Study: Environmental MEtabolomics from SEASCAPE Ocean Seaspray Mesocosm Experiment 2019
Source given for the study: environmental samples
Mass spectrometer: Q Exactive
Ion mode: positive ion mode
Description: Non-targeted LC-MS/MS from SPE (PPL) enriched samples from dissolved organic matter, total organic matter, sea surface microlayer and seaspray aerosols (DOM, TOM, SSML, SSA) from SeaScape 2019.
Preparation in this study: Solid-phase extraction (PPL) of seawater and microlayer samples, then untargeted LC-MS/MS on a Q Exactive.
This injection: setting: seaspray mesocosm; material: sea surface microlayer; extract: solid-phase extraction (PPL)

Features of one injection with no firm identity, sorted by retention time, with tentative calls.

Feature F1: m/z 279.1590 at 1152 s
272.0187	4
232.8828	4
219.0565	16
193.0494	6	C10H9O4+ (C6H14 lost)
149.0952	4	C10H13O+ (C6H10O3 lost)
149.0231	100	C8H5O3+ (C8H18O lost)
125.8690	4
123.0421	4
112.9715	4
105.1130	4
80.9160	4
79.1022	3
Assignment: Ion C16H23O4+, likely [M+H]+ of C16H22O4; structure open.
Structure candidates for C16H22O4 [M+H]+, most likely first: Diisobutyl phthalate, CC(C)COC(=O)c1ccccc1C(=O)OCC(C)C, p=0.15; Octyl hydrogen phthalate, CCCCCCCCOC(=O)c1ccccc1C(=O)O, p=0.06; Dibutyl phthalate, CCCCOC(=O)c1ccccc1C(=O)OCCCC, p=0.06; none of these, p=0.73

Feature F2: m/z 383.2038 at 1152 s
383.2035	100	C18H32NaO7+ (precursor)
327.1410	33	C14H24NaO7+ (C4H8 lost)
281.1357	13	C13H22NaO5+ (C5H10O2 lost)
271.0770	1
267.1199	16	C12H20NaO5+ (C6H12O2 lost)
253.0652	2
225.0725	2	C9H14NaO5+ (C9H18O2 lost)
211.0556	1
207.0628	4	C9H12NaO4+ (C9H20O3 lost)
Assignment: Likely Tributyl citrate, CCCCOC(=O)CC(O)(CC(=O)OCCCC)C(=O)OCCCC (C18H32O7, [M+Na]+).
Structure candidates for C18H32O7 [M+Na]+, most likely first: Tributyl citrate, CCCCOC(=O)CC(O)(CC(=O)OCCCC)C(=O)OCCCC, p=0.88; tris(2-methylpropyl) 2-hydroxypropane-1,2,3-tricarboxylate, CC(C)COC(=O)CC(O)(CC(=O)OCC(C)C)C(=O)OCC(C)C, p=0.06; none of these, p=0.06

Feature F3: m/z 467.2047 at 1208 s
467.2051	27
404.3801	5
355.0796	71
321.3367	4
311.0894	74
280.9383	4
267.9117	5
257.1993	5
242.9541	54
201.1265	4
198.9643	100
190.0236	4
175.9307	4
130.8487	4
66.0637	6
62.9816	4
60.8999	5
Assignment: Ranked ion formulas (unconfirmed): C21H32N4O6P+ 0.08. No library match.

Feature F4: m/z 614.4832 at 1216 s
567.3638	5
526.2281	5
498.9883	5
480.2633	4
478.5168	5
459.1229	5
378.8923	5
371.1881	5
371.1511	5
342.9395	5
339.1704	5
321.1842	5
319.2885	5
318.9609	5
304.0055	4
296.8712	4
290.9158	5
278.2290	5
270.8835	5
177.1107	13
159.8977	5
159.8857	5
149.9043	7
133.0859	53	C6H13O3+
116.1234	4
113.0943	4
112.1077	5
105.9407	5
99.1162	4	C7H15+
89.0593	100	C4H9O2+
87.0431	10	C4H7O2+
85.1005	17	C6H13+
79.0011	4
75.0791	4
71.0849	15	C5H11+
57.0694	10	C4H9+
Assignment: Ion C31H68NO10+, likely [M+NH4]+ of C31H64O10; structure open.
Structure candidates for C31H64O10 [M+NH4]+, most likely first: CCCCCCCCCCCCCOCCOCCOCCOCCOCCOCCOCCOCCOCCO, p=0.20; none of these, p=0.80

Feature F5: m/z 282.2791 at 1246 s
282.2787	100	C18H36NO+ (precursor)
265.2523	44	C18H33O+ (NH3 lost)
247.2421	55	C18H31+ (H2O + NH3 lost)
240.2674	13	C16H34N+ (C2H2O lost)
209.1888	11	C14H25O+ (C4H11N lost)
191.1789	13
177.1633	15
163.1476	27
156.1374	12	C9H18NO+ (C9H18 lost)
153.1271	13	C10H17O+ (C8H19N lost)
149.1326	33	C11H17+ (C7H19NO lost)
142.1221	14	C8H16NO+ (C10H20 lost)
139.1115	20	C9H15O+ (C9H21N lost)
137.1323	12	C10H17+ (C8H19NO lost)
135.1170	45	C10H15+ (C8H21NO lost)
128.1064	25	C7H14NO+ (C11H22 lost)
125.1320	17	C9H17+ (C9H19NO lost)
125.0963	28	C8H13O+ (C10H23N lost)
123.1162	24	C9H15+ (C9H21NO lost)
121.1008	36	C9H13+ (C9H23NO lost)
114.0910	41	C6H12NO+ (C12H24 lost)
111.1165	34	C8H15+ (C10H21NO lost)
111.0798	32	C7H11O+ (C11H25N lost)
109.1005	29	C8H13+ (C10H23NO lost)
107.0851	21	C8H11+ (C10H25NO lost)
100.0754	31	C5H10NO+ (C13H26 lost)
97.1008	79	C7H13+ (C11H23NO lost)
97.0644	26	C6H9O+ (C12H27N lost)
95.0854	44	C7H11+ (C11H25NO lost)
93.0694	14	C7H9+ (C11H27NO lost)
86.0598	18	C4H8NO+ (C14H28 lost)
85.1007	18	C6H13+ (C12H23NO lost)
83.0851	74	C6H11+ (C12H25NO lost)
81.0696	36	C6H9+
71.0853	25	C5H11+
69.0697	37	C5H9+
Assignment: Tentatively the lipid FA 18:1 amide (C18H35NO, [M+H]+).

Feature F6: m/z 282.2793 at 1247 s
282.2787	100	C18H36NO+ (precursor)
265.2523	33	C18H33O+ (NH3 lost)
247.2411	46	C18H31+ (H2O + NH3 lost)
240.2688	13	C16H34N+ (C2H2O lost)
175.1251	8
163.1476	18
153.0188	9
149.1322	42	C11H17+ (C7H19NO lost)
142.1225	12	C8H16NO+ (C10H20 lost)
139.1115	13	C9H15O+ (C9H21N lost)
135.1166	43	C10H15+ (C8H21NO lost)
128.1070	19	C7H14NO+ (C11H22 lost)
125.0961	18	C8H13O+ (C10H23N lost)
121.1012	28	C9H13+ (C9H23NO lost)
114.0911	35	C6H12NO+ (C12H24 lost)
113.1283	7
113.0151	8
111.1166	28	C8H15+ (C10H21NO lost)
111.0803	17	C7H11O+ (C11H25N lost)
109.1009	24	C8H13+ (C10H23NO lost)
107.0853	15	C8H11+ (C10H25NO lost)
100.0755	22	C5H10NO+ (C13H26 lost)
97.1010	59	C7H13+ (C11H23NO lost)
97.0647	19	C6H9O+ (C12H27N lost)
95.0855	28	C7H11+ (C11H25NO lost)
93.0691	15	C7H9+ (C11H27NO lost)
86.0600	16	C4H8NO+ (C14H28 lost)
83.0855	44	C6H11+ (C12H25NO lost)
81.0695	32	C6H9+
71.0855	13	C5H11+
69.0696	35	C5H9+
67.0542	17	C5H7+
59.0190	8
Assignment: Tentatively the lipid FA 18:1 amide (C18H35NO, [M+H]+).

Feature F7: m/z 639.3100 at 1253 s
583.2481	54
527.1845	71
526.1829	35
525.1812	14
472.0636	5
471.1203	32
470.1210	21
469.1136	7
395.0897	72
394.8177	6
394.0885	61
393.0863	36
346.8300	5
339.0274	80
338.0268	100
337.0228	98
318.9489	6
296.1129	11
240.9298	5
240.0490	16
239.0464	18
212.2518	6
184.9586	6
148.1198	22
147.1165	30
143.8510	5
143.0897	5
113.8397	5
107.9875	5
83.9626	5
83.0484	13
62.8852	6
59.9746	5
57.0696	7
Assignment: Losses from the precursor: C4H8 to 583.2481. By mass alone: 147.1165 C11H15+, 83.0484 C5H7O+, 57.0696 C4H9+. Formula: undetermined. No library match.

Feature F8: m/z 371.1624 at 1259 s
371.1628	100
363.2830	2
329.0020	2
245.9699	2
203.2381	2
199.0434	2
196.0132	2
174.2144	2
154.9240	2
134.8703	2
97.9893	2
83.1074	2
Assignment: Likely siloxane background ion. This scan alone may not settle the call.

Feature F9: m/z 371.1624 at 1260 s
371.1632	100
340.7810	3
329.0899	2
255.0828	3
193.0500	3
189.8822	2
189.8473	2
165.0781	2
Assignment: Likely siloxane background ion. This scan alone may not settle the call.

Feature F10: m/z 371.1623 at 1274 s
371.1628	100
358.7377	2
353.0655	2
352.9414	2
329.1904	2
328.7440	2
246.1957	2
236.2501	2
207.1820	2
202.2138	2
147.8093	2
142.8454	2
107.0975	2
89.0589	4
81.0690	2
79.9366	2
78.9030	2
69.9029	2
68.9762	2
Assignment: Likely siloxane background ion. This scan alone may not settle the call.

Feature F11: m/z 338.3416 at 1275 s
338.3413	54	C22H44NO+ (precursor)
321.3145	32	C22H41O+ (NH3 lost)
303.3043	46	C22H39+ (H2O + NH3 lost)
282.2786	10	C18H36NO+ (C4H8 lost)
191.1791	10
177.1640	13	C13H21+ (C9H23NO lost)
163.1480	28	C12H19+ (C10H25NO lost)
156.1377	13	C9H18NO+ (C13H26 lost)
153.1271	14	C10H17O+ (C12H27N lost)
149.1323	45	C11H17+ (C11H27NO lost)
142.1227	21	C8H16NO+ (C14H28 lost)
139.1116	26	C9H15O+ (C13H29N lost)
135.1167	58	C10H15+
128.1068	33	C7H14NO+
125.1324	14	C9H17+
125.0960	31	C8H13O+
123.1165	24	C9H15+
121.1009	46	C9H13+
114.0912	43	C6H12NO+
111.1165	47	C8H15+
111.0802	33	C7H11O+
109.1009	40	C8H13+
107.0853	23	C8H11+
100.0754	36	C5H10NO+
97.1009	100	C7H13+
97.0645	23	C6H9O+
95.0852	55	C7H11+
93.0693	15	C7H9+
86.0596	15	C4H8NO+
85.1008	24	C6H13+
83.0853	80	C6H11+
81.0695	39	C6H9+
71.0852	25	C5H11+
69.0696	43	C5H9+
57.0697	20	C4H9+
55.0542	10	C4H7+
Assignment: Ion C22H44NO+, likely [M+H]+ of C22H43NO; structure open. Likely class: Fatty Acyls.

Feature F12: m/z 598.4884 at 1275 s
296.8021	7
248.2067	6
204.9859	7
200.2192	5
196.0179	6
185.0580	6
177.1119	13
133.0858	64
99.9551	7
97.1010	6	C7H13+
89.0594	100
85.1008	19	C6H13+
73.0644	7	C4H9O+
71.0853	25	C5H11+
57.0697	14	C4H9+
50.9248	6
Assignment: Tentatively CCCCCCCCCCCCCCCOCCOCCOCCOCCOCCOCCOCCOCCO or a related isomer (C31H64O9, [M+NH4]+). Likely class: Organooxygen compounds.
Structure candidates for C31H64O9 [M+NH4]+, most likely first: CCCCCCCCCCCCCCCOCCOCCOCCOCCOCCOCCOCCOCCO, p=0.62; none of these, p=0.38

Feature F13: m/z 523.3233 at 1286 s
523.3215	20	C27H48NaO8+ (precursor)
463.3020	100	C25H44NaO6+ (C2H4O2 lost)
403.2808	35	C23H40NaO4+ (C4H8O4 lost)
381.2991	61	C23H41O4+ (C4H7NaO4 lost)
365.2653	38	C20H38NaO4+ (C7H10O4 lost)
363.7532	3
305.2424	4
300.3234	2
265.2523	15	C18H33O+
258.8925	2
247.2417	3
239.8778	2
217.2521	3
201.1282	3
181.0468	9	C7H10NaO4+
163.2088	2
159.0649	20	C7H11O4+
149.1313	4	C11H17+
135.1156	5	C10H15+
121.1001	5	C9H13+
97.1003	5	C7H13+
95.0849	5	C7H11+
83.0847	5	C6H11+
81.0690	5	C6H9+
50.9727	3
Assignment: Ion C27H48NaO8+, likely [M+Na]+ of C27H48O8; structure open.
Structure candidates for C27H48O8 [M+Na]+, most likely first: 2,3-diacetyloxypropyl 12-acetyloxyoctadecanoate, CCCCCCC(CCCCCCCCCCC(=O)OCC(COC(C)=O)OC(C)=O)OC(C)=O, p=0.30; 1,3-diacetyloxypropan-2-yl 12-acetyloxyoctadecanoate, CCCCCCC(CCCCCCCCCCC(=O)OC(COC(C)=O)COC(C)=O)OC(C)=O, p=0.13; CCCCCCCC(CCCCCCCCCC(=O)OCC(COC(C)=O)OC(C)=O)OC(C)=O, p=0.10; 2,3-diacetyloxypropyl 10-acetyloxyoctadecanoate, CCCCCCCCC(CCCCCCCCC(=O)OCC(COC(C)=O)OC(C)=O)OC(C)=O, p=0.05; 2,3-diacetyloxypropyl 3-acetyloxyoctadecanoate, CCCCCCCCCCCCCCCC(CC(=O)OCC(COC(C)=O)OC(C)=O)OC(C)=O, p=0.04; none of these, p=0.38

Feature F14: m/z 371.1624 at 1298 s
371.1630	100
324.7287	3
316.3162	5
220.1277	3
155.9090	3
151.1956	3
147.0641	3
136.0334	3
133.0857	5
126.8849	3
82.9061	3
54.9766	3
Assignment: Likely siloxane background ion. This scan alone may not settle the call.

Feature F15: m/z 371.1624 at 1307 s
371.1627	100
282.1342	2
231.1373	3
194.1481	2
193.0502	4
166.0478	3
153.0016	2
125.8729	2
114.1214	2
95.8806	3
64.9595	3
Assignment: Likely siloxane background ion. This scan alone may not settle the call.

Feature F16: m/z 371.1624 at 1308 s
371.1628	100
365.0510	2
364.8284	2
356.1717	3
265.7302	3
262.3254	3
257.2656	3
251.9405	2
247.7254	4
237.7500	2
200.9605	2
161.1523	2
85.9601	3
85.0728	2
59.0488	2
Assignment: Likely siloxane background ion. This scan alone may not settle the call.
